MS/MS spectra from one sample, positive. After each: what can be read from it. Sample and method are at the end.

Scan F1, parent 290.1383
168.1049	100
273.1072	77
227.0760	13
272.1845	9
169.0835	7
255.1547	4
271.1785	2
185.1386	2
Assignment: Ion formula probably C16H20NO4+. This scan alone may not settle the call. Much of the strong signal is not assigned to this ion. Retention 167 s.

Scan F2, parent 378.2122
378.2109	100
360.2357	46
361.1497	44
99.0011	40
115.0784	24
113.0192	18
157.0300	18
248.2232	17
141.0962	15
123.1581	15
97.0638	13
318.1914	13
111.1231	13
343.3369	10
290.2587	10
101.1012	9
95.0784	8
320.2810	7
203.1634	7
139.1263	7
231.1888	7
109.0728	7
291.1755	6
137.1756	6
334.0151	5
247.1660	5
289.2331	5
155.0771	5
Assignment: Precursor loses C2H4O2 to 318.1914. Retention 170 s.

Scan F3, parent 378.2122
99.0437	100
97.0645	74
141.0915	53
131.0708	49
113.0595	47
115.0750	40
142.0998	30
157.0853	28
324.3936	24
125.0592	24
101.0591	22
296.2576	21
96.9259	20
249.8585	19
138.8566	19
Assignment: Ion formula probably C17H32NO8+. This ion alone may not settle the call. Retention 169 s.
Peak assignments: 97.0645 C6H9O+ | 99.0437 C5H7O2+ | 101.0591 C5H9O2+ | 113.0595 C6H9O2+ | 115.0750 C6H11O2+ | 125.0592 C7H9O2+ | 131.0708 C6H11O3+ | 141.0915 C8H13O2+ | 157.0853 C8H13O3+

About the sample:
Instrument: LTQ Velos ETD
Run type: pooled QC
Method: LC-MS/MS lipidomics, positive mode
Data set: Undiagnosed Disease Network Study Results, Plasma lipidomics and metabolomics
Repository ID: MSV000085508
